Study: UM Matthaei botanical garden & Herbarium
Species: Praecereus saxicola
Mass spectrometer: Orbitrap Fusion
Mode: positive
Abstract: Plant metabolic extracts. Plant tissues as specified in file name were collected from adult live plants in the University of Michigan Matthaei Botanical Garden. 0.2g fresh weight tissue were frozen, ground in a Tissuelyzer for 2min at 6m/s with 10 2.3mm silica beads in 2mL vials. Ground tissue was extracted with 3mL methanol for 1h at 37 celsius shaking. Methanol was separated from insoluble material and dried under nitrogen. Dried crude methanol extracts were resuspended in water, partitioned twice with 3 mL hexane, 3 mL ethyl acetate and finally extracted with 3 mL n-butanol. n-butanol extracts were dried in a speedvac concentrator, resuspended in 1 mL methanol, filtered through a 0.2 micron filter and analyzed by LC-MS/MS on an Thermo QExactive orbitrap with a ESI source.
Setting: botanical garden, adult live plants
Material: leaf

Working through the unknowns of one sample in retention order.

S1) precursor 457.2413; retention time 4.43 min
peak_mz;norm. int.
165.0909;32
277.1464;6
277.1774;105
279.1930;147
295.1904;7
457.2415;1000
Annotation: Losses from the precursor: C6H12O6 to 277.1774. Ion formula probably C21H38NaO9+. A better scan would help confirm this.

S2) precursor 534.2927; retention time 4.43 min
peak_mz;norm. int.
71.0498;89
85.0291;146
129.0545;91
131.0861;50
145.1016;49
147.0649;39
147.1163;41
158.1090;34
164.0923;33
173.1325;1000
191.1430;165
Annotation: Low-mass fragments fit 173.1325 C13H17+, 129.0545 C6H9O3+. Formula: undetermined. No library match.

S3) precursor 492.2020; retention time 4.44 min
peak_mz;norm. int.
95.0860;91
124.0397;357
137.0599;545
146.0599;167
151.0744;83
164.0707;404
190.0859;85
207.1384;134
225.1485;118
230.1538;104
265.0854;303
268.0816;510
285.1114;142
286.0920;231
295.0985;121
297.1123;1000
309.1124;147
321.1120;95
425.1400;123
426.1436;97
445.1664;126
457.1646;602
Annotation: Losses from the precursor: H2O + NH3 to 457.1646. Main product ions: 457.1646 C28H25O6+, 297.1123 C18H17O4+, 137.0599 C8H9O2+. Ion formula probably C28H30NO7+.

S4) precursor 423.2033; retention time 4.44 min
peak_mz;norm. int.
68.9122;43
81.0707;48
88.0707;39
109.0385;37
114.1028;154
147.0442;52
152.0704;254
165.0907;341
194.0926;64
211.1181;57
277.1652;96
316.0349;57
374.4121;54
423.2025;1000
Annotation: Low-mass fragments fit 152.0704 C8H10NO2+, 114.1028 C5H12N3+. Formula: undetermined. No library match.

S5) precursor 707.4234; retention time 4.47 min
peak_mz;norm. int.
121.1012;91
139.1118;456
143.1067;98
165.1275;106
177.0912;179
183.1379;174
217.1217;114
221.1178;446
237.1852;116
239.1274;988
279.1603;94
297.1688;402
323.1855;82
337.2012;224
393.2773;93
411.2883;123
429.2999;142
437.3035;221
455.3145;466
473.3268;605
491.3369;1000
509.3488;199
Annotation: Low-mass fragments fit 165.1275 C11H17O+, 143.1067 C8H15O2+, 139.1118 C9H15O+, 121.1012 C9H13+. Formula: undetermined. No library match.

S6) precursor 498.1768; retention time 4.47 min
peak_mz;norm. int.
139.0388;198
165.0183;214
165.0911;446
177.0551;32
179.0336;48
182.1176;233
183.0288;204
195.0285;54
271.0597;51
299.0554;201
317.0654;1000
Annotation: Likely formula C26H27NO9 ([M+H]+, ion C26H28NO9+). A better scan would help confirm this.

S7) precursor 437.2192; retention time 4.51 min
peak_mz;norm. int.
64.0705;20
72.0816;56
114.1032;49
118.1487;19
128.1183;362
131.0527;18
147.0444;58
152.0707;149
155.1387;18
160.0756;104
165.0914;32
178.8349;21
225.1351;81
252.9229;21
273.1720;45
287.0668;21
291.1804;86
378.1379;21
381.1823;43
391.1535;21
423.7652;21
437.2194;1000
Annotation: Low-mass fragments fit 165.0914 C10H13O2+, 152.0707 C8H10NO2+, 128.1183 C6H14N3+. Formula: undetermined. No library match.

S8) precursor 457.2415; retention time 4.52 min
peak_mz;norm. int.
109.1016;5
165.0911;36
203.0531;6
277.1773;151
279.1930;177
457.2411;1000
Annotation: Losses from the precursor: C6H12O6 to 277.1773. Ion formula probably C21H38NaO9+. A better scan would help confirm this.

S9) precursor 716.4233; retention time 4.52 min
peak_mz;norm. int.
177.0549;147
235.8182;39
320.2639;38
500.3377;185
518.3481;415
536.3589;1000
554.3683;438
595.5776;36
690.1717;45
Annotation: Losses from the precursor: C6H12O6 to 536.3589. Formula: undetermined. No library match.

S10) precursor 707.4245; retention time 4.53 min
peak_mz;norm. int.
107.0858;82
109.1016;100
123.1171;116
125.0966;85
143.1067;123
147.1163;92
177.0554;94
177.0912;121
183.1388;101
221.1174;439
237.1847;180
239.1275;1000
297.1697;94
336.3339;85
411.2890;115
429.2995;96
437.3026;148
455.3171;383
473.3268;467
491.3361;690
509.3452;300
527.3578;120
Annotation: Low-mass fragments fit 143.1067 C8H15O2+, 125.0966 C8H13O+, 123.1171 C9H15+, 109.1016 C8H13+, 107.0858 C8H11+. Formula: undetermined. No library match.

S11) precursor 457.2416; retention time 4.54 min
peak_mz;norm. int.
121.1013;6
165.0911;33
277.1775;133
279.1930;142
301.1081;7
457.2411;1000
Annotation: Losses from the precursor: C6H12O6 to 277.1775. Ion formula probably C21H38NaO9+. A better scan would help confirm this.

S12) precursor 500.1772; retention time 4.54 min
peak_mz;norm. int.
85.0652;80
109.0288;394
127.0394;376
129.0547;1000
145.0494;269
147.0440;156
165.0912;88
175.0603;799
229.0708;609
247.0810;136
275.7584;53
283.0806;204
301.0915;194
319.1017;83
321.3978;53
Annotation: Ion formula probably C22H30NO12+. Likely class: Organooxygen compounds. A better scan would help confirm this.

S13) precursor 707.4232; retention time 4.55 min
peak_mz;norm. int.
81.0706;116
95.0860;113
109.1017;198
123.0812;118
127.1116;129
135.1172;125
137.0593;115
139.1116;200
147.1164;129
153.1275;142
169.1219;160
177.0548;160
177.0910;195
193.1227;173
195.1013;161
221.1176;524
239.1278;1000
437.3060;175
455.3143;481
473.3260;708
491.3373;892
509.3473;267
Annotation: Low-mass fragments fit 169.1219 C10H17O2+, 153.1275 C10H17O+, 139.1116 C9H15O+, 135.1172 C10H15+, 127.1116 C8H15O+, 95.0860 C7H11+. Formula: undetermined. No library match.

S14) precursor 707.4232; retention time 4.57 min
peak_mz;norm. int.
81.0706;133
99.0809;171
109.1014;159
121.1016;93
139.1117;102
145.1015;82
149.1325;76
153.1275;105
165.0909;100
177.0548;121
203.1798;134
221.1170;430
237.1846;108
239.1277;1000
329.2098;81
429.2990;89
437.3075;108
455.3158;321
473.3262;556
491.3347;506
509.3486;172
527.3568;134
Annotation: Low-mass fragments fit 153.1275 C10H17O+, 149.1325 C11H17+, 145.1015 C11H13+, 139.1117 C9H15O+, 121.1016 C9H13+, 109.1014 C8H13+. Formula: undetermined. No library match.

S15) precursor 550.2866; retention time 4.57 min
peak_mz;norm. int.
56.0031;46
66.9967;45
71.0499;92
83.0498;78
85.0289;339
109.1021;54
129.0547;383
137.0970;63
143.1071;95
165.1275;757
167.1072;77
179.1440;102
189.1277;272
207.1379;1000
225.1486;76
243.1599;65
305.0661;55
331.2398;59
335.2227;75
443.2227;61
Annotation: Peaks explained: 207.1379 C13H19O2+, 165.1275 C11H17O+, 129.0547 C6H9O3+, 85.0289 C4H5O2+. Likely formula C25H40O12 ([M+NH4]+, ion C25H44NO12+).
